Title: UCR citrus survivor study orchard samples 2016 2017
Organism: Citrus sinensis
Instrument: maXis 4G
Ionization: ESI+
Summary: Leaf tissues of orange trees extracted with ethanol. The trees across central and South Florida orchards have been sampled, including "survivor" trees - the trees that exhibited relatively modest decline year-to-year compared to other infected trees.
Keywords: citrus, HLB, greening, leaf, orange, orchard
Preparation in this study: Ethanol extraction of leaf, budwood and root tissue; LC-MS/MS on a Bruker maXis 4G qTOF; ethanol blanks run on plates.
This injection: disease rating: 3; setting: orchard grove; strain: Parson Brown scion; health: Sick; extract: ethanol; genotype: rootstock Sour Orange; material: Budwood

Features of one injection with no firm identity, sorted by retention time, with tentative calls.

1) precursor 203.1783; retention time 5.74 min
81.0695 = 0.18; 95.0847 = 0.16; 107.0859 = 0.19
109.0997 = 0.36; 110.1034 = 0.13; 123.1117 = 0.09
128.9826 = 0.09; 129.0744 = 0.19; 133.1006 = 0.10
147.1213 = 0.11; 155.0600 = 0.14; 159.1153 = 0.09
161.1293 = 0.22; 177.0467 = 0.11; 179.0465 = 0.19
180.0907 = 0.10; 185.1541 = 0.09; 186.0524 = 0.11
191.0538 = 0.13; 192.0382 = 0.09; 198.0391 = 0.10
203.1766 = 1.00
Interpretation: The ion is C15H23+.

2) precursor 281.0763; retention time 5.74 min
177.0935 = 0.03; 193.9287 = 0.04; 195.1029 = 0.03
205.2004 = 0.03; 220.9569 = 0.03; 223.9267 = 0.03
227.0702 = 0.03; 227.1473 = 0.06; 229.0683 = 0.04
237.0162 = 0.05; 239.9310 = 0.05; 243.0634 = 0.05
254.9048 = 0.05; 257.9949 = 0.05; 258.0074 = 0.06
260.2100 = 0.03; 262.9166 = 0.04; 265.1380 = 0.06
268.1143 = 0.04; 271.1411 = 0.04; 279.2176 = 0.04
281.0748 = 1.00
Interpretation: Best ion formula, uncertain: C15H14NaO4+. A better scan would help confirm this.

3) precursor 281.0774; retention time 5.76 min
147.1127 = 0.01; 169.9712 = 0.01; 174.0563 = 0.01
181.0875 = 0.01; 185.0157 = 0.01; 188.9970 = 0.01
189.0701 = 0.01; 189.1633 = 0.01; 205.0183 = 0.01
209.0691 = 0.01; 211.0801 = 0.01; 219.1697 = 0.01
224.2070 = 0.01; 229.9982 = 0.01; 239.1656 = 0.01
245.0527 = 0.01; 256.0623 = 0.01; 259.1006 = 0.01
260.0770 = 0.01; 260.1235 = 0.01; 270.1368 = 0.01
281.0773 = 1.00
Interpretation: Best ion formula, uncertain: C15H14NaO4+. A better scan would help confirm this.

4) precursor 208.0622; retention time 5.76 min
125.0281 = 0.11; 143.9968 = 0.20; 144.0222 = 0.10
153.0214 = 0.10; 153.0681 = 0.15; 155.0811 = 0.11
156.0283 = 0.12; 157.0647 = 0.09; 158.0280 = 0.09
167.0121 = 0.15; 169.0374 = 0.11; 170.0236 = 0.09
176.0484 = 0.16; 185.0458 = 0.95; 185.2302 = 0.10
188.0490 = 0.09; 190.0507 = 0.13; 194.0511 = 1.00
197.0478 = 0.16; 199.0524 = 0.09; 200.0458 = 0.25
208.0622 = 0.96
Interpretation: Losses from the precursor: H2O to 190.0507.

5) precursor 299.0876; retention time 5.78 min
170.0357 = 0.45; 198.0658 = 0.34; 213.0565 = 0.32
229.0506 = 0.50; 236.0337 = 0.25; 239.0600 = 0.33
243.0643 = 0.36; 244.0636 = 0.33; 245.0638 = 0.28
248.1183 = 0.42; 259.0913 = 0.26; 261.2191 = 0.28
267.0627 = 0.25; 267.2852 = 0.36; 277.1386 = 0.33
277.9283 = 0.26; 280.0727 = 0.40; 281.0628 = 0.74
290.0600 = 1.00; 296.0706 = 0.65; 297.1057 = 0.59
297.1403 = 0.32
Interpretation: Best ion formula, uncertain: C15H16NaO5+. A better scan would help confirm this. Much of the strong signal is not assigned to this ion.

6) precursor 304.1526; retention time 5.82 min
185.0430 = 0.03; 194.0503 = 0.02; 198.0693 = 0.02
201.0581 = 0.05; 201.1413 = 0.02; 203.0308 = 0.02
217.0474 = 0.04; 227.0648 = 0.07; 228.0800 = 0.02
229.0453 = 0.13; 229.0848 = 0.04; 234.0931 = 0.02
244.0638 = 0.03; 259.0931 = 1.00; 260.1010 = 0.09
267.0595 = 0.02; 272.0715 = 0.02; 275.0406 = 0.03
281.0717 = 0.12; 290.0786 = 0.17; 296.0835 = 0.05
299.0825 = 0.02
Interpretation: Best ion formula, uncertain: C17H22NO4+. Much of the strong signal is not assigned to this ion.

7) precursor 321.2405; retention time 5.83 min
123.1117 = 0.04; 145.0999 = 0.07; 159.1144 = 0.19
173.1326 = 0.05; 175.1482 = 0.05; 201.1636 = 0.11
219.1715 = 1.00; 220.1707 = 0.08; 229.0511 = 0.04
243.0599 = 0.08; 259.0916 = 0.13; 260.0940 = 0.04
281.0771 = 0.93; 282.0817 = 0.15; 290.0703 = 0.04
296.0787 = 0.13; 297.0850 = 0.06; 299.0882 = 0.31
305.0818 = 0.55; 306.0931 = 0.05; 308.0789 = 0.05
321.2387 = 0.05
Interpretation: The ion is C20H33O3+. A better scan would help confirm this. Much of the strong signal is not assigned to this ion.

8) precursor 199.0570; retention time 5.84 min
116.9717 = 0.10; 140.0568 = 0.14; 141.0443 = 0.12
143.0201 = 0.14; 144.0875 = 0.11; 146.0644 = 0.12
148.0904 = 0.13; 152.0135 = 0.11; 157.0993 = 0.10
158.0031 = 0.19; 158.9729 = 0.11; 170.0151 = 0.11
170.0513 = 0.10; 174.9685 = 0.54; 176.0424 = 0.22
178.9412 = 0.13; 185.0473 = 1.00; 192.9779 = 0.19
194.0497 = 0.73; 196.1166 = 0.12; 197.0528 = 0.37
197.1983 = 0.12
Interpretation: Unknown.

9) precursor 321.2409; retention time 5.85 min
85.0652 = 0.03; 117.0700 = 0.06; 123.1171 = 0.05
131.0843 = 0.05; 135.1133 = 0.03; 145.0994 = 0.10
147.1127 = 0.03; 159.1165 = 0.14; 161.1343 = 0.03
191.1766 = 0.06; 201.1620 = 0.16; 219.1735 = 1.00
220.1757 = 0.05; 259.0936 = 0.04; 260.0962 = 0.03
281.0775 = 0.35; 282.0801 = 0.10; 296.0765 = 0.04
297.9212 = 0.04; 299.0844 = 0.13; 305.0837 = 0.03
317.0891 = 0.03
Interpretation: The ion is C20H33O3+. A better scan would help confirm this.

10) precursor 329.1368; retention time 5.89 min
83.0459 = 0.05; 85.0657 = 0.18; 133.1015 = 0.04
143.0834 = 0.05 "C11H11+"; 153.0650 = 0.08; 175.0384 = 0.38 "C10H7O3+"
185.0633 = 0.06; 215.1176 = 0.04; 217.0838 = 0.12 "C13H13O3+"
217.1492 = 0.05; 227.0701 = 0.62; 228.0762 = 0.07
228.1849 = 0.04; 245.0790 = 1.00 "C14H13O4+ loss of C5H8O"; 246.0760 = 0.10
256.0493 = 0.05; 271.0958 = 0.04; 275.2100 = 0.05
285.1166 = 0.05; 320.8873 = 0.05; 327.1592 = 0.16
329.1364 = 0.68 "precursor"
Interpretation: C19H21O5+; most likely C19H20O5 as [M+H]+. No structure assigned. A better scan would help confirm this.

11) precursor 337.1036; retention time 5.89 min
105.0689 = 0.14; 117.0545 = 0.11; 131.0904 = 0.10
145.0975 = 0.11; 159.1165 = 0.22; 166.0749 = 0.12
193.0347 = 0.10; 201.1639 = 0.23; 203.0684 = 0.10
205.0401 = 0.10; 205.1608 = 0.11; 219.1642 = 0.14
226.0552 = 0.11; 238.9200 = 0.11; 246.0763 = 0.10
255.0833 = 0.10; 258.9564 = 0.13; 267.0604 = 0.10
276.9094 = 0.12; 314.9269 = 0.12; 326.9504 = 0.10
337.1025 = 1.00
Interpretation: Best ion formula, uncertain: C18H18NaO5+. This ion alone may not settle the call.

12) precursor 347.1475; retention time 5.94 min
85.0622 = 0.05; 152.0618 = 0.03; 161.0181 = 0.03
175.0364 = 0.09 "C10H7O3+"; 199.0367 = 0.05 "C12H7O3+"; 199.0749 = 0.05
203.0685 = 0.07 "C12H11O3+"; 213.0553 = 0.04; 215.0594 = 0.05
216.0718 = 0.04; 227.0677 = 0.53 "C14H11O3+"; 228.0712 = 0.06
239.1370 = 0.03; 245.0496 = 0.04; 245.0795 = 1.00 "C14H13O4+"
245.2825 = 0.04; 288.0818 = 0.04; 288.9626 = 0.03
325.1064 = 0.08; 329.1369 = 0.58; 330.1339 = 0.04
347.1427 = 0.07 "precursor"
Interpretation: C19H23O6+; most likely C19H22O6 as [M+H]+. No structure assigned. A better scan would help confirm this.
Chance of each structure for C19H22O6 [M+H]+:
CC(C)CC(=O)OC1C(O)c2c(ccc3ccc(=O)oc23)OC1(C)C, p=0.31
CCC(C)C(=O)OC1C(O)c2c(ccc3ccc(=O)oc23)OC1(C)C, p=0.05
other, p=0.64

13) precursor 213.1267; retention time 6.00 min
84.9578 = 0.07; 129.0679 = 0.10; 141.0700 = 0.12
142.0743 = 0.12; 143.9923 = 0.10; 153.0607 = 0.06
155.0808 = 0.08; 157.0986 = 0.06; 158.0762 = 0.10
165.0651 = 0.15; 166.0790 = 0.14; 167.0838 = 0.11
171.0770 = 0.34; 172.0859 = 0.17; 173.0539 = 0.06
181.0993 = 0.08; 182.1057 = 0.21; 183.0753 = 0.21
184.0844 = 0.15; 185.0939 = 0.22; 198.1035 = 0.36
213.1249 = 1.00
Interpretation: Best ion formula, uncertain: C15H17O+.

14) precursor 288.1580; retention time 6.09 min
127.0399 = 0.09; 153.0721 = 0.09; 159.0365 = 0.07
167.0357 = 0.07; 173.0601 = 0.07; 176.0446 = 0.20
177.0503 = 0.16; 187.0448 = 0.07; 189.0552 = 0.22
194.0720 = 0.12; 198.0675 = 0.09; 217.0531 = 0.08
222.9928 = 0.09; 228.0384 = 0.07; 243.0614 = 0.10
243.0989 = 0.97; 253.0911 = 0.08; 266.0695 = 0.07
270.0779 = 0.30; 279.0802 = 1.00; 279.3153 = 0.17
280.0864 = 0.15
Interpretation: Best ion formula, uncertain: C17H22NO3+.

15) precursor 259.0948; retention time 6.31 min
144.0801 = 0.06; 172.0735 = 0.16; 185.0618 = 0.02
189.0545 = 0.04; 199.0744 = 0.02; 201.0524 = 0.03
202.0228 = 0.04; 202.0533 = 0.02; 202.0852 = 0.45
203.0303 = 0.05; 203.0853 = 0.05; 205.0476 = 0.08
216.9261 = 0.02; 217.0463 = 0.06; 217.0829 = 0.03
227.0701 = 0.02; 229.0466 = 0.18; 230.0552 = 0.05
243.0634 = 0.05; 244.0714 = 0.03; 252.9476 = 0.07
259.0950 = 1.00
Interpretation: C15H15O4+; most likely C15H14O4 as [M+H]+. No structure assigned.

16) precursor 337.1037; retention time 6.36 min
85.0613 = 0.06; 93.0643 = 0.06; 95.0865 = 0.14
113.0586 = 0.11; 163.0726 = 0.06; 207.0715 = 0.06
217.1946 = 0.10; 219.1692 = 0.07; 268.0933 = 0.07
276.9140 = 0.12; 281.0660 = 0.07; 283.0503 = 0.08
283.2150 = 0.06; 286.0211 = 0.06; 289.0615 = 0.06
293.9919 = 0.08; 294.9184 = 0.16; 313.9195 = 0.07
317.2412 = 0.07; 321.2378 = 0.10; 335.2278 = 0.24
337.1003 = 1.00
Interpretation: Best ion formula, uncertain: C18H18NaO5+. This ion alone may not settle the call.

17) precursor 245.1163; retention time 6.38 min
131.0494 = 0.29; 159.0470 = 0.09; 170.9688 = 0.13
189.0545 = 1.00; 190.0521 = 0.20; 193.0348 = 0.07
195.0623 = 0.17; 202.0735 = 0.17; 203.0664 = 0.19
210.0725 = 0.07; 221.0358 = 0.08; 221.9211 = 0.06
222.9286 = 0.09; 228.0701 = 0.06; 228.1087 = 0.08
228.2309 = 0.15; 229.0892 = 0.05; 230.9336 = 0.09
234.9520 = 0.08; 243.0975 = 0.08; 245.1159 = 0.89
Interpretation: Best ion formula, uncertain: C15H17O3+.

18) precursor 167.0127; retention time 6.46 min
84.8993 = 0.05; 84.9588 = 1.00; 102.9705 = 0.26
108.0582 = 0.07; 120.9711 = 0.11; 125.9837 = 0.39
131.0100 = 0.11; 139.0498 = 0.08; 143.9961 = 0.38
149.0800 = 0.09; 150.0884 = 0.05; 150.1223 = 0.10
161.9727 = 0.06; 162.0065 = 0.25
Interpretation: Reads as manganese adduct ion (MnC6H10NO+).

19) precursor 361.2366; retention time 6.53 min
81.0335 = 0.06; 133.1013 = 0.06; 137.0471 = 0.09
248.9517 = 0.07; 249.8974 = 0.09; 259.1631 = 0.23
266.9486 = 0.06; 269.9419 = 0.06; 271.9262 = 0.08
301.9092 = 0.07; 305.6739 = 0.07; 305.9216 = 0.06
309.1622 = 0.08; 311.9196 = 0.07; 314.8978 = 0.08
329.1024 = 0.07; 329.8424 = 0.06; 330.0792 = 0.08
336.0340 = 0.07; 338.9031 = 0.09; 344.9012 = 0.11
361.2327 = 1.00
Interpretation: Best ion formula, uncertain: C22H33O4+. A better scan would help confirm this.

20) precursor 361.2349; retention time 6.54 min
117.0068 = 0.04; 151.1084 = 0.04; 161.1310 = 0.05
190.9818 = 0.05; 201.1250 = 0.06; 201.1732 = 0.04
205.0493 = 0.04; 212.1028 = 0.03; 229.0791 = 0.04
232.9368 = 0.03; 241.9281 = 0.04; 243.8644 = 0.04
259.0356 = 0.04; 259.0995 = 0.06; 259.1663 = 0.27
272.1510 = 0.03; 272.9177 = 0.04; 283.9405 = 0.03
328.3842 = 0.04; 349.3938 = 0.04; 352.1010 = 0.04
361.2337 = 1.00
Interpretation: The ion is C22H33O4+.

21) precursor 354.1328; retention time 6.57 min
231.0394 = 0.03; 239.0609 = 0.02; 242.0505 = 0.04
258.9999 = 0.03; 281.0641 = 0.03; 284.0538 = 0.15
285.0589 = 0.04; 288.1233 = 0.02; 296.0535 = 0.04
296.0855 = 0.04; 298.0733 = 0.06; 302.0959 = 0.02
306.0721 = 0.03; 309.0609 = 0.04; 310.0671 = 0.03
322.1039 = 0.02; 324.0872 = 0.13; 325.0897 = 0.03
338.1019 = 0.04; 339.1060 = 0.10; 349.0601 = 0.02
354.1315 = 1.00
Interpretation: The ion is C20H20NO5+. A better scan would help confirm this.

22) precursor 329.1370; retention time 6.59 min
99.9881 = 0.07; 155.0814 = 0.12; 175.0380 = 0.21 "C10H7O3+"
185.0656 = 0.08; 198.0630 = 0.08; 199.0744 = 0.10 "C13H11O2+"
200.0829 = 0.07; 217.0833 = 0.10 "C13H13O3+"; 227.0684 = 1.00 "C14H11O3+"
228.0744 = 0.22; 241.0485 = 0.09; 245.0777 = 0.39 "C14H13O4+ loss of C5H8O"
246.0743 = 0.08; 269.9091 = 0.08; 275.8421 = 0.07
286.8707 = 0.08; 290.8998 = 0.07; 293.9493 = 0.09
302.8734 = 0.06; 312.8692 = 0.08; 327.1634 = 0.13
329.1353 = 0.19 "precursor"
Interpretation: Best ion formula, uncertain: C19H21O5+. A better scan would help confirm this.
